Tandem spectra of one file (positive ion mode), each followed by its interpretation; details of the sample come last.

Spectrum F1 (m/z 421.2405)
m/z: 177.0881, rel: 1000
m/z: 178.0899, rel: 91
m/z: 207.0986, rel: 326
m/z: 253.1397, rel: 47, annotation: C9H21N2O6+ (loss of C7H12N4O)
m/z: 283.1509, rel: 564, annotation: C10H23N2O7+ (loss of C6H10N4)
m/z: 284.1531, rel: 81
m/z: 329.1943, rel: 42, annotation: C13H25N6O4+ (loss of C3H8O3)
m/z: 359.2038, rel: 198, annotation: C14H27N6O5+ (loss of C2H6O2)
m/z: 360.2056, rel: 33
-> [M+H]+ of C16H32N6O7, probably COCOCN(COC)c1nc(N(COC)COC)nc(N(COC)COC)n1. Likely class: Organonitrogen compounds. (p = 0.75). Elutes at 6.8 min.
Chance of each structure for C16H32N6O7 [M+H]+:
- COCOCN(COC)c1nc(N(COC)COC)nc(N(COC)COC)n1, p=0.75
- not listed, p=0.25

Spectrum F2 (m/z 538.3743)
m/z: 81.0698, rel: 13, annotation: C6H9+
m/z: 95.0857, rel: 22, annotation: C7H11+
m/z: 107.0862, rel: 14, annotation: C8H11+
m/z: 109.0644, rel: 10, annotation: C7H9O+
m/z: 109.1013, rel: 15, annotation: C8H13+
m/z: 110.0967, rel: 12, annotation: C7H12N+
m/z: 121.1016, rel: 10, annotation: C9H13+
m/z: 137.1326, rel: 10
m/z: 140.0378, rel: 77
m/z: 216.0695, rel: 13
m/z: 334.2745, rel: 20, annotation: C21H36NO2+
m/z: 364.2859, rel: 10, annotation: C22H38NO3+ (loss of C8H14O4)
m/z: 365.2117, rel: 10
m/z: 383.2232, rel: 19
m/z: 502.3545, rel: 24, annotation: C30H48NO5+ (loss of 2 H2O)
m/z: 520.3640, rel: 120, annotation: C30H50NO6+ (loss of H2O)
m/z: 521.3676, rel: 40
m/z: 535.3475, rel: 11
m/z: 538.3741, rel: 1000, annotation: C30H52NO7+ precursor
-> Ion formula probably C30H52NO7+. (p = 0.69). Elutes at 7.0 min.

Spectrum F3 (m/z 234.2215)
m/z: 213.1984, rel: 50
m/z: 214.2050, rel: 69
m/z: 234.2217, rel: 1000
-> Ion formula probably C16H28N+. This scan alone may not settle the call. Elutes at 7.1 min.

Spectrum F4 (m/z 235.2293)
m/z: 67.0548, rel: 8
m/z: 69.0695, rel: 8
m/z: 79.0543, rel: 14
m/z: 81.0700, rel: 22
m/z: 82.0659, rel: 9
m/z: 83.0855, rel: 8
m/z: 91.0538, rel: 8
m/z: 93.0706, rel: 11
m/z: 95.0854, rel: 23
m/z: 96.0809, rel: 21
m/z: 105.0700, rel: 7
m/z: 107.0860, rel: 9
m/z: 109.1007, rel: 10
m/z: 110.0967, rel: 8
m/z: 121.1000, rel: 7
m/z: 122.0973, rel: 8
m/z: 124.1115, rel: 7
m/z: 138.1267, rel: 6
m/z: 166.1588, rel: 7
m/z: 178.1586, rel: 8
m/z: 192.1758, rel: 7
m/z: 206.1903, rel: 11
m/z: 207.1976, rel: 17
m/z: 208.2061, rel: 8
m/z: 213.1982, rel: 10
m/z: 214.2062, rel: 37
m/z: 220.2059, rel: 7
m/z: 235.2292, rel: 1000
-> Losses from the precursor: C2H4 to 207.1976. Fragments with one fitting formula: 166.1588 C11H20N+. No formula scored well. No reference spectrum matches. Elutes at 7.1 min.

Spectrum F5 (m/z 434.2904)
m/z: 81.0697, rel: 64, annotation: C6H9+
m/z: 95.0858, rel: 149, annotation: C7H11+
m/z: 96.0446, rel: 107, annotation: C5H6NO+
m/z: 105.0695, rel: 63, annotation: C8H9+
m/z: 107.0855, rel: 64, annotation: C8H11+
m/z: 109.1012, rel: 107, annotation: C8H13+
m/z: 114.1025, rel: 113
m/z: 121.1013, rel: 90, annotation: C9H13+
m/z: 124.0391, rel: 1000, annotation: C6H6NO2+
m/z: 125.0421, rel: 72
m/z: 133.1018, rel: 60, annotation: C10H13+
m/z: 134.0961, rel: 73, annotation: C9H12N+
m/z: 135.1173, rel: 67, annotation: C10H15+
m/z: 137.1320, rel: 157
m/z: 147.1162, rel: 63, annotation: C11H15+
m/z: 399.2531, rel: 54, annotation: C25H35O4+ (loss of H2O + NH3)
m/z: 401.2704, rel: 76
m/z: 416.2801, rel: 60, annotation: C25H38NO4+ (loss of H2O)
m/z: 417.2665, rel: 59, annotation: C25H37O5+ (loss of NH3)
m/z: 432.2528, rel: 101
m/z: 434.2903, rel: 241, annotation: C25H40NO5+ precursor
-> Ion C25H40NO5+, likely [M+H]+ of C25H39NO5; structure open. (p = 0.71). Elutes at 7.8 min.

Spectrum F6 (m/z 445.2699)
m/z: 81.0701, rel: 23
m/z: 83.0493, rel: 86, annotation: C5H7O+
m/z: 95.0855, rel: 52, annotation: C7H11+
m/z: 105.0698, rel: 25
m/z: 109.1015, rel: 18
m/z: 114.1030, rel: 16
m/z: 133.0891, rel: 37
m/z: 137.1325, rel: 59
m/z: 148.1122, rel: 1000, annotation: C10H14N+
m/z: 149.1157, rel: 84
m/z: 153.0917, rel: 25
m/z: 170.1176, rel: 534, annotation: C9H16NO2+
m/z: 171.1208, rel: 52
m/z: 233.1512, rel: 29
m/z: 252.1597, rel: 416, annotation: C14H22NO3+ (loss of C11H15NO2)
m/z: 253.1622, rel: 64
m/z: 296.2014, rel: 22
m/z: 442.2964, rel: 15
m/z: 443.2423, rel: 24
m/z: 443.2922, rel: 30
m/z: 445.2703, rel: 461, annotation: C25H37N2O5+ precursor
-> Ion formula probably C25H37N2O5+. (p = 0.66). Elutes at 7.9 min.

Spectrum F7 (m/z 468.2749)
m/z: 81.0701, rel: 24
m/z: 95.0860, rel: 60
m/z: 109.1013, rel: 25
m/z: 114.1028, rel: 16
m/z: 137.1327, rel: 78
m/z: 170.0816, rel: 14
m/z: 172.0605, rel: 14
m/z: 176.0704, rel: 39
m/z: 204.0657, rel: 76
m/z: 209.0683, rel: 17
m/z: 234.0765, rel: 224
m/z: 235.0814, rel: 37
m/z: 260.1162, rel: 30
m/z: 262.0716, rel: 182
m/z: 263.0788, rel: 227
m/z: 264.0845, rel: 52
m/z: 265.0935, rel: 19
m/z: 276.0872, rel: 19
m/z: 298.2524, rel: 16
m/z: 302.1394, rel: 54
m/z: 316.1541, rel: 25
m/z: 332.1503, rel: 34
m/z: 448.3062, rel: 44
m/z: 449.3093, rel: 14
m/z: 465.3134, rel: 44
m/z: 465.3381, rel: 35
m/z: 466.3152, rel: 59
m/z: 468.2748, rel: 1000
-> Fragments with one fitting formula: 109.1013 C8H13+, 95.0860 C7H11+, 81.0701 C6H9+. Ranked ion formulas (unconfirmed): C28H38NO5+ (75% of fragment height). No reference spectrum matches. Elutes at 8.4 min.

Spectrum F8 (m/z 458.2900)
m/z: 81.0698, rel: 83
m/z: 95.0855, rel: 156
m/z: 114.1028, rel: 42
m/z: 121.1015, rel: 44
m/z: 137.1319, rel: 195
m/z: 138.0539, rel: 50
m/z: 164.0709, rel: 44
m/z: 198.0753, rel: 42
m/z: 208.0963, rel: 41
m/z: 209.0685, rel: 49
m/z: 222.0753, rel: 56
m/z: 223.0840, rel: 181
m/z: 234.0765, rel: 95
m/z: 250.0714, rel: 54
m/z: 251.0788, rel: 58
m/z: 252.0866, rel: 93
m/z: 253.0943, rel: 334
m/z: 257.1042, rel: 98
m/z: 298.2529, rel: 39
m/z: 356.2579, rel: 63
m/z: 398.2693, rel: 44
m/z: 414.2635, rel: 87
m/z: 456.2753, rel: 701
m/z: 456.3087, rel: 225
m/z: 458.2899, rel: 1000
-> Fragments with one fitting formula: 121.1015 C9H13+, 95.0855 C7H11+, 81.0698 C6H9+. No formula scored well. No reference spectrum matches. Elutes at 8.4 min.

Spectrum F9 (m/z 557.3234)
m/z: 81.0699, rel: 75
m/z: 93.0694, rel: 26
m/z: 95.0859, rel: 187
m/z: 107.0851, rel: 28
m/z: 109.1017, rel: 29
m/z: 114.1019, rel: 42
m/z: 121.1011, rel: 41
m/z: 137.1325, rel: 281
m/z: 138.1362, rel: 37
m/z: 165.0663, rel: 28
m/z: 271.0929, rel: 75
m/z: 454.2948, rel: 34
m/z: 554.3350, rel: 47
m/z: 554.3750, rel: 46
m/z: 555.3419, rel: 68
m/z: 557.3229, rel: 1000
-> Fragments with one fitting formula: 121.1011 C9H13+, 109.1017 C8H13+, 107.0851 C8H11+, 95.0859 C7H11+, 93.0694 C7H9+, 81.0699 C6H9+. No formula scored well. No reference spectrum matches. Elutes at 8.7 min.

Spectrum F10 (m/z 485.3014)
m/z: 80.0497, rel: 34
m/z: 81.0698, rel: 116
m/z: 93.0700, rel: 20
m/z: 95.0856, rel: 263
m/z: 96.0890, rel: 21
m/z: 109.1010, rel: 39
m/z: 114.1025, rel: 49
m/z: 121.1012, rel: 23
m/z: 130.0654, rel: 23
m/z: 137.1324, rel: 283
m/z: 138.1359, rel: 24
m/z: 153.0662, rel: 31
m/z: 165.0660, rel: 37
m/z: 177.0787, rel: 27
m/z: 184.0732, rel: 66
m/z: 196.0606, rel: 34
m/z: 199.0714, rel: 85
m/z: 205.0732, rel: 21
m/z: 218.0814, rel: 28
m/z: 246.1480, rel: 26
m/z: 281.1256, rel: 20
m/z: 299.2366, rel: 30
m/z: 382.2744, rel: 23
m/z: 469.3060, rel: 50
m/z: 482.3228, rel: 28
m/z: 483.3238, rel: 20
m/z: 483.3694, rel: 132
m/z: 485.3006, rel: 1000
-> Fragments with one fitting formula: 130.0654 C9H8N+, 121.1012 C9H13+, 109.1010 C8H13+, 95.0856 C7H11+, 93.0700 C7H9+, 81.0698 C6H9+, 80.0497 C5H6N+. No formula scored well. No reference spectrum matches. Elutes at 8.8 min.

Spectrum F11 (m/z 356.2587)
m/z: 95.0859, rel: 43, annotation: C7H11+
m/z: 137.1323, rel: 46
m/z: 149.0835, rel: 212
m/z: 150.0543, rel: 46, annotation: C8H8NO2+
m/z: 150.0873, rel: 37
m/z: 151.0630, rel: 699
m/z: 152.0666, rel: 62
m/z: 164.0704, rel: 40, annotation: C9H10NO2+ (loss of C14H24)
m/z: 218.1179, rel: 36, annotation: C13H16NO2+ (loss of C10H18)
m/z: 220.1328, rel: 45, annotation: C13H18NO2+ (loss of C10H16)
m/z: 354.2794, rel: 193
m/z: 356.2584, rel: 1000, annotation: C23H34NO2+ precursor
-> Ion C23H34NO2+, likely [M+H]+ of C23H33NO2; structure open. (p = 0.80). Elutes at 9.0 min.

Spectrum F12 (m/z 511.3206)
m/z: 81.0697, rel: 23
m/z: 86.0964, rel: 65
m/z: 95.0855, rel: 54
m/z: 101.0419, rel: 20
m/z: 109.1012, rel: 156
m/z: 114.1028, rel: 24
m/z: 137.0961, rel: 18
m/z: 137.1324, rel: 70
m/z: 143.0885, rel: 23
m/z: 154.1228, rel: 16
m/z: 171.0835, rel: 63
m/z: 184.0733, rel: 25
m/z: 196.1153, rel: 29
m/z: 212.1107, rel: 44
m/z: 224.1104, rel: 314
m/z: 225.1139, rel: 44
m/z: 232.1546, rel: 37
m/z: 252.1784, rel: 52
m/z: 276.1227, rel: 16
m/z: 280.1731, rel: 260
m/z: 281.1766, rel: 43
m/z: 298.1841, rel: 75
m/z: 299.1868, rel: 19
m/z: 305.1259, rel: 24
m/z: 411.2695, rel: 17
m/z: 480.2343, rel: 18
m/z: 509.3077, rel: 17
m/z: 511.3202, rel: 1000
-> Fragments with one fitting formula: 109.1012 C8H13+, 95.0855 C7H11+, 86.0964 C5H12N+, 81.0697 C6H9+. Ranked ion formulas (unconfirmed): C27H47N2O5S+ (97% of fragment height). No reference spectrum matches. Elutes at 9.0 min.

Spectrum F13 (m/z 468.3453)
m/z: 81.0697, rel: 38, annotation: C6H9+
m/z: 86.0968, rel: 111, annotation: C5H12N+
m/z: 95.0854, rel: 144, annotation: C7H11+
m/z: 104.1071, rel: 698, annotation: C5H14NO+
m/z: 105.0703, rel: 32, annotation: C8H9+
m/z: 105.1101, rel: 56
m/z: 107.0855, rel: 35, annotation: C8H11+
m/z: 109.1013, rel: 44, annotation: C8H13+
m/z: 114.1028, rel: 34
m/z: 124.9998, rel: 173, annotation: C2H6O4P+
m/z: 137.1322, rel: 164
m/z: 166.0628, rel: 50, annotation: C5H13NO3P+
m/z: 184.0734, rel: 310, annotation: C5H15NO4P+
m/z: 265.1311, rel: 32
m/z: 298.2528, rel: 56
m/z: 299.2567, rel: 43, annotation: C18H35O3+ (loss of C5H16NO3P)
m/z: 465.3157, rel: 77
m/z: 466.3100, rel: 81
m/z: 468.3451, rel: 1000, annotation: C23H51NO6P+ precursor
-> Likely the lipid LPC O-15:0 (C23H50NO6P, [M+H]+). (p = 0.76). Elutes at 9.2 min.

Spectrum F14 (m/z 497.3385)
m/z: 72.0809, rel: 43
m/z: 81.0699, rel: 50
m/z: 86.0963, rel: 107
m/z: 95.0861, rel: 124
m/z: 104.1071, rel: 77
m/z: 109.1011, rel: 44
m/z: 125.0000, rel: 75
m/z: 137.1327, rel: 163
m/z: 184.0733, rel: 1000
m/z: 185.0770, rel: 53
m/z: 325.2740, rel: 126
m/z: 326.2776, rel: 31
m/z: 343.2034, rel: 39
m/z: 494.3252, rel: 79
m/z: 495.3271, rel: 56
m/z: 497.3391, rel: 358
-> Ion formula probably C24H51NO7P+. The selected precursor is its M+1 isotope peak. (p = 0.64). Elutes at 9.5 min.

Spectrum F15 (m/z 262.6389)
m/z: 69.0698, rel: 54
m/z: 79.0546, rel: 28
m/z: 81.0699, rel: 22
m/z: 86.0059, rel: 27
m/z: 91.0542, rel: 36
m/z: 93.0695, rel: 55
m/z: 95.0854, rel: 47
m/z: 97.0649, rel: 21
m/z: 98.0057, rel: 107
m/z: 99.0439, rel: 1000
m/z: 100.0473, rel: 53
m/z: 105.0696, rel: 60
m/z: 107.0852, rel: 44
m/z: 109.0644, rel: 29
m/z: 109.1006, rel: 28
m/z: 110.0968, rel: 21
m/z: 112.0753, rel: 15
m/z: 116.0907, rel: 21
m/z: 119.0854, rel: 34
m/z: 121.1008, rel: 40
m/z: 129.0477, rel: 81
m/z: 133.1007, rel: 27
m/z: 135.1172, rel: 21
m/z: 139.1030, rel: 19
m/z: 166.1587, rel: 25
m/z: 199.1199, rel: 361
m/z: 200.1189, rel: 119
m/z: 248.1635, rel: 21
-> No formula scored well. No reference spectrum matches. Elutes at 10.0 min.

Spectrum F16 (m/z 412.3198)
m/z: 81.0449, rel: 101
m/z: 81.0699, rel: 249, annotation: C6H9+
m/z: 93.0699, rel: 82, annotation: C7H9+
m/z: 95.0854, rel: 662, annotation: C7H11+
m/z: 105.0702, rel: 95, annotation: C8H9+
m/z: 107.0605, rel: 120
m/z: 107.0858, rel: 107, annotation: C8H11+
m/z: 109.1016, rel: 132, annotation: C8H13+
m/z: 119.0850, rel: 61, annotation: C9H11+
m/z: 121.1007, rel: 93, annotation: C9H13+
m/z: 123.1166, rel: 69, annotation: C9H15+
m/z: 133.0755, rel: 206
m/z: 133.1012, rel: 71, annotation: C10H13+
m/z: 135.1166, rel: 62, annotation: C10H15+
m/z: 137.1322, rel: 414
m/z: 145.0756, rel: 109
m/z: 147.0907, rel: 71
m/z: 151.0617, rel: 72
m/z: 161.0710, rel: 190
m/z: 175.0857, rel: 61
m/z: 207.1248, rel: 588
m/z: 208.1287, rel: 60
m/z: 213.1378, rel: 61
m/z: 215.1550, rel: 72
m/z: 243.1483, rel: 119
m/z: 275.1760, rel: 58
m/z: 379.2727, rel: 130
m/z: 412.3149, rel: 1000
-> Ion formula probably C27H42NO2+. (p = 0.51). Elutes at 10.2 min.

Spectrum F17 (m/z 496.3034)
m/z: 81.0696, rel: 41, annotation: C6H9+
m/z: 95.0853, rel: 82, annotation: C7H11+
m/z: 114.1020, rel: 36
m/z: 137.1321, rel: 112
m/z: 290.1726, rel: 70
m/z: 298.1786, rel: 44
m/z: 478.2918, rel: 38, annotation: C28H41NNaO4+ (loss of H2O)
m/z: 494.2873, rel: 45
m/z: 494.3568, rel: 49
m/z: 496.3033, rel: 1000, annotation: C28H43NNaO5+ precursor
-> Ion C28H43NNaO5+, likely [M+Na]+ of C28H43NO5; structure open. This scan alone may not settle the call. (p = 0.77). Elutes at 10.2 min.

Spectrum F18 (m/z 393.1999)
m/z: 86.0067, rel: 12
m/z: 91.0543, rel: 545, annotation: C7H7+
m/z: 92.0579, rel: 46
m/z: 93.0695, rel: 13
m/z: 95.0854, rel: 30
m/z: 105.0700, rel: 129, annotation: C8H9+
m/z: 107.0850, rel: 20
m/z: 109.1013, rel: 14
m/z: 115.0321, rel: 14
m/z: 119.0853, rel: 29
m/z: 120.0809, rel: 47, annotation: C8H10N+
m/z: 121.1014, rel: 15
m/z: 129.0700, rel: 14
m/z: 149.1324, rel: 22
m/z: 161.1326, rel: 20
m/z: 173.0291, rel: 19
m/z: 186.0378, rel: 13
m/z: 188.0527, rel: 1000, annotation: C11H10NS+
m/z: 189.0560, rel: 112
m/z: 190.0491, rel: 44
m/z: 205.0792, rel: 190, annotation: C11H13N2S+ (loss of C13H16O)
m/z: 206.0820, rel: 21
m/z: 301.1446, rel: 15
m/z: 315.1591, rel: 19
m/z: 391.1602, rel: 14
m/z: 393.1994, rel: 672, annotation: C24H29N2OS+ precursor
-> Ion formula probably C24H29N2OS+. (p = 0.68). Elutes at 10.3 min.

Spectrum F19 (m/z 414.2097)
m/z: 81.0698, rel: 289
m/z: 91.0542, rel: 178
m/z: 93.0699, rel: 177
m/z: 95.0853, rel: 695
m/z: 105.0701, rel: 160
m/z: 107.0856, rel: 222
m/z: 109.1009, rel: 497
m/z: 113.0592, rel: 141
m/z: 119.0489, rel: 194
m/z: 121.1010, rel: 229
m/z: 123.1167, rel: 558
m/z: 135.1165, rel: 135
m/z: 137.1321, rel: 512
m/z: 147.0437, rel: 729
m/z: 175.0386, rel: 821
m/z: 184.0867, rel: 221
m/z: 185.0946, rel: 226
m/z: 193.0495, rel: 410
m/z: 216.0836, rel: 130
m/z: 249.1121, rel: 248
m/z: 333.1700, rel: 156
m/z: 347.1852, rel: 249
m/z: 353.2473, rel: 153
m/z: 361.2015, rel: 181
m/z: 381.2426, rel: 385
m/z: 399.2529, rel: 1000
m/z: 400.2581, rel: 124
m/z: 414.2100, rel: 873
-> Fragments with one fitting formula: 135.1165 C10H15+, 123.1167 C9H15+, 121.1010 C9H13+, 109.1009 C8H13+, 107.0856 C8H11+, 105.0701 C8H9+, 95.0853 C7H11+, 93.0699 C7H9+, 91.0542 C7H7+, 81.0698 C6H9+. Commonly read as 91.0542 (benzyl or tropylium), though other structures fit. No formula scored well. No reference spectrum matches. Elutes at 10.7 min.

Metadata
Organism: Dictyonella (sponge)
Material: frozen sponge tissue
Method: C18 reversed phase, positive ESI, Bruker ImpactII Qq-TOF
Extract: dichloromethane-methanol (1:1)
Setting: Solomon Islands
Title: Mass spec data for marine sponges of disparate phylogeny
